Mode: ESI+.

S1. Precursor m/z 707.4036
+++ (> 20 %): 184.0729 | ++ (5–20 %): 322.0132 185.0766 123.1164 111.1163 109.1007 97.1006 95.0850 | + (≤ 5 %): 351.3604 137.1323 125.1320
By mass alone: 123.1164 C9H15+, 111.1163 C8H15+, 109.1007 C8H13+, 97.1006 C7H13+, 95.0850 C7H11+. Formula: undetermined. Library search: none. Observed at 3620 s.

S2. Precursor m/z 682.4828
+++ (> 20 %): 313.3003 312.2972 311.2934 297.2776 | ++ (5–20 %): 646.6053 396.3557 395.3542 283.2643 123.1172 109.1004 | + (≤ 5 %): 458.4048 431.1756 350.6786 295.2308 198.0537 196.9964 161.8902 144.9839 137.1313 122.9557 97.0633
By mass alone: 123.1172 C9H15+, 109.1004 C8H13+. Formula: undetermined. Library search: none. Observed at 3628 s.

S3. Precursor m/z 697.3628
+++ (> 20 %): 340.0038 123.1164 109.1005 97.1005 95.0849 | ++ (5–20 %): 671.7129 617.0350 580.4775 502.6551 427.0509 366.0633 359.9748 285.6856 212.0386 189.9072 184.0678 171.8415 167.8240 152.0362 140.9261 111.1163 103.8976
By mass alone: 123.1164 C9H15+, 111.1163 C8H15+, 109.1005 C8H13+, 97.1005 C7H13+, 95.0849 C7H11+. Formula: undetermined. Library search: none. Observed at 3638 s.

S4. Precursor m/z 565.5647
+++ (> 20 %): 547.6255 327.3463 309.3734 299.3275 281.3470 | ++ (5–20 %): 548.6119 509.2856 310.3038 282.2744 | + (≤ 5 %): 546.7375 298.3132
Ion formula C36H73N2O2+; adduct and structure open. A better scan would help confirm this. Some main peaks are unassigned, so the spectrum may be mixed. Observed at 3654 s.

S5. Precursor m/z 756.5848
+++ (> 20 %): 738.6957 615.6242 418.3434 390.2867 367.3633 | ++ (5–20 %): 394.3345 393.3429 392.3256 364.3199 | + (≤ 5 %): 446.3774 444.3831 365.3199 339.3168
Tentative composition C43H83NO7P+. A better scan would help confirm this. (p = 0.63). Observed at 3668 s.
Peak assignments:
  364.3199 = C23H42NO2+
  392.3256 = C21H47NO3P+
  418.3434 = C23H49NO3P+

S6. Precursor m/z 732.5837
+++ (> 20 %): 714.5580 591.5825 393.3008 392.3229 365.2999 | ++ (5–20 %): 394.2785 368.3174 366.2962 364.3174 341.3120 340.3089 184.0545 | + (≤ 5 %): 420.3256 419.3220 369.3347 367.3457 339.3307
Tentative composition C41H83NO7P+. A better scan would help confirm this. (p = 0.64). Observed at 3674 s.
Peak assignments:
  369.3347 = C23H45O3+

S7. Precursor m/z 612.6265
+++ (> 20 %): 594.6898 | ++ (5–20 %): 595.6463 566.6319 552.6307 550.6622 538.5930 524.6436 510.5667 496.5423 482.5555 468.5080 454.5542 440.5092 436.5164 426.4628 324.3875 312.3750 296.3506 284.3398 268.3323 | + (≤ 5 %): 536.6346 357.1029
Likely inorganic or metal-containing ion. (p = 0.65). Observed at 3684 s.

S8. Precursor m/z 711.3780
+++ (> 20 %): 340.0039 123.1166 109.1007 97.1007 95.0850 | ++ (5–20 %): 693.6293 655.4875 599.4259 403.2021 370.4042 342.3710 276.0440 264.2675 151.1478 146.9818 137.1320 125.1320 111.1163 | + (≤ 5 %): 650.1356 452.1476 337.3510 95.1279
By mass alone: 151.1478 C11H19+, 137.1320 C10H17+, 125.1320 C9H17+, 123.1166 C9H15+, 111.1163 C8H15+, 109.1007 C8H13+, 97.1007 C7H13+, 95.0850 C7H11+. Formula: undetermined. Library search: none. Observed at 3686 s.

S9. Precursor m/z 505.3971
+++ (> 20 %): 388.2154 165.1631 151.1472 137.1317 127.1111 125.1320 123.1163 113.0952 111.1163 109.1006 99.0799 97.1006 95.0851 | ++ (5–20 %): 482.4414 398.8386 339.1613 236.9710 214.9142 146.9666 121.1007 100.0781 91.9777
By mass alone: 165.1631 C12H21+, 151.1472 C11H19+, 137.1317 C10H17+, 125.1320 C9H17+, 123.1163 C9H15+, 121.1007 C9H13+, 111.1163 C8H15+, 109.1006 C8H13+, 97.1006 C7H13+, 95.0851 C7H11+. Formula: undetermined. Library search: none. Observed at 3690 s.

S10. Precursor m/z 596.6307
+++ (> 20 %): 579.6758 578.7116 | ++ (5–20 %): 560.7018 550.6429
Tentative composition C39H82NO2+. Observed at 3693 s.

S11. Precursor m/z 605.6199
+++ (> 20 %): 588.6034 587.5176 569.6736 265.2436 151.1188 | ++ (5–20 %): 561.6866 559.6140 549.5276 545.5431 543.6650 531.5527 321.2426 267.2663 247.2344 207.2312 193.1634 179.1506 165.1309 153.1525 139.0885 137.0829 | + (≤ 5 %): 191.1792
Tentative composition C41H81O2+. A better scan would help confirm this. Observed at 3694 s.

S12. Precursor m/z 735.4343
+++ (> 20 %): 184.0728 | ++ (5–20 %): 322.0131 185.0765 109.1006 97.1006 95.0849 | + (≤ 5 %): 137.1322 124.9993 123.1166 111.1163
By mass alone: 109.1006 C8H13+, 97.1006 C7H13+, 95.0849 C7H11+. Formula: undetermined. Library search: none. Observed at 3698 s.

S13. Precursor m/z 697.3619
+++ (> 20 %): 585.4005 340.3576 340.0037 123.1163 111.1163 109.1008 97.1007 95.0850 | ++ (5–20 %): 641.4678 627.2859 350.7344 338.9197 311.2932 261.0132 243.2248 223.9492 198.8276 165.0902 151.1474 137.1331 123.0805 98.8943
By mass alone: 151.1474 C11H19+, 123.1163 C9H15+, 123.0805 C8H11O+, 111.1163 C8H15+, 109.1008 C8H13+, 97.1007 C7H13+, 95.0850 C7H11+. Formula: undetermined. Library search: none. Observed at 3702 s.

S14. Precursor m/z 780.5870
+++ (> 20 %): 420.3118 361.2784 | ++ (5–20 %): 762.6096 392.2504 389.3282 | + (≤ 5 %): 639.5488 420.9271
Tentative composition C45H83NO7P+. (p = 0.75). Observed at 3706 s.

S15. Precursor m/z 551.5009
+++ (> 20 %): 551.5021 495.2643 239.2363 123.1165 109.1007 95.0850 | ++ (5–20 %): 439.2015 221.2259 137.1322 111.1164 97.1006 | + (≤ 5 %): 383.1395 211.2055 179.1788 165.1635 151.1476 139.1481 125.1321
Ion formula C35H67O4+; adduct and structure open. (p = 1.00). Observed at 3711 s.
Peak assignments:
  95.0850 = C7H11+
  97.1006 = C7H13+
  109.1007 = C8H13+
  111.1164 = C8H15+
  123.1165 = C9H15+
  125.1321 = C9H17+
  137.1322 = C10H17+
  151.1476 = C11H19+
  165.1635 = C12H21+
  211.2055 = C14H27O+
  221.2259 = C16H29+
  239.2363 = C16H31O+
  551.5021 = C35H67O4+ precursor

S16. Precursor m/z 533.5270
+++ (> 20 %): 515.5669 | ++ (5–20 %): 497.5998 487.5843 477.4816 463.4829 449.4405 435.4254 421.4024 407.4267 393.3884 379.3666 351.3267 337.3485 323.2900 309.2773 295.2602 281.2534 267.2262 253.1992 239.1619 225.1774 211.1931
Tentative composition C36H69O2+. Some main peaks are unassigned, so the spectrum may be mixed. Observed at 3723 s.

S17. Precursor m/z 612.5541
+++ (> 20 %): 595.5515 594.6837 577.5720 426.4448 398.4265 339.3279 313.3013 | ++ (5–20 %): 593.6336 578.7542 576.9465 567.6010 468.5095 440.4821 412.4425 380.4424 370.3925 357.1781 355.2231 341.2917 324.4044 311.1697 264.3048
Tentative composition C37H74NO5+. A better scan would help confirm this. Some main peaks are unassigned, so the spectrum may be mixed. Observed at 3743 s.

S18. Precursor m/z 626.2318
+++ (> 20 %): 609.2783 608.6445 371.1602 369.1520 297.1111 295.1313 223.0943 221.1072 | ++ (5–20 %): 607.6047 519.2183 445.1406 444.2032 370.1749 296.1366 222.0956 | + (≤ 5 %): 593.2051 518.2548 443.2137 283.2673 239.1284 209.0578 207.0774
Likely siloxane background ion. A better scan would help confirm this. (p = 0.93). Observed at 3744 s.

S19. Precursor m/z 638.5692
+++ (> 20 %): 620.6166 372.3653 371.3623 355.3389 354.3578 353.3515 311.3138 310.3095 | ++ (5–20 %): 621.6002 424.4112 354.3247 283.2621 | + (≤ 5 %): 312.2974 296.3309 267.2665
Tentative composition C39H76NO5+. Observed at 3745 s.

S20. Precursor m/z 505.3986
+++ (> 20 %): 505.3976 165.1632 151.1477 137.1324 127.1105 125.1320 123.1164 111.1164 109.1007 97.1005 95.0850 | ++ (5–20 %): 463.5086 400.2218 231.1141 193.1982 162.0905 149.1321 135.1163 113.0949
Candidate ion formulas, none certain: C30H53N2O4+ (83% of fragment height). Top candidate: [M+H]+ of C30H52N2O4. If C30H53N2O4+: peaks explained: 165.1632 C12H21+, 162.0905 C10H12NO+, 151.1477 C11H19+, 149.1321 C11H17+, 137.1324 C10H17+, 135.1163 C10H15+, 127.1105 C8H15O+, 125.1320 C9H17+, 123.1164 C9H15+, 113.0949 C7H13O+, 111.1164 C8H15+, 109.1007 C8H13+, 97.1005 C7H13+, 95.0850 C7H11+. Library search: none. Observed at 3754 s.

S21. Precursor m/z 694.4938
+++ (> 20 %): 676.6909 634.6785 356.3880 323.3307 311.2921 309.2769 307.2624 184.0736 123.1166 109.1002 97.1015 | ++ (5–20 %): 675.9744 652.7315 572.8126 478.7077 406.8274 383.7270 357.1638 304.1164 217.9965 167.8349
By mass alone: 123.1166 C9H15+, 109.1002 C8H13+, 97.1015 C7H13+. Formula: undetermined. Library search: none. Observed at 3755 s.

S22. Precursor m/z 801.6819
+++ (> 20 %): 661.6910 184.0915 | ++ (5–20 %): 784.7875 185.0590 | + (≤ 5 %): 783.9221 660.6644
Tentative composition C46H94N2O6P+. Some main peaks are unassigned, so the spectrum may be mixed. Observed at 3764 s.

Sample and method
Species: Homo sapiens
MS platform: LTQ Orbitrap Velos
Study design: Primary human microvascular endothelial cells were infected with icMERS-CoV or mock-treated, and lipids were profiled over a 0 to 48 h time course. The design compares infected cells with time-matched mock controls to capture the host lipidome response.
Run details: extract: MPLEx chloroform phase (lipids); method: lipidomics, positive mode, HSS T3 column, LTQ Orbitrap Velos; material: primary human microvascular endothelial cells; time: 12 h; treatment: mock infection
Study: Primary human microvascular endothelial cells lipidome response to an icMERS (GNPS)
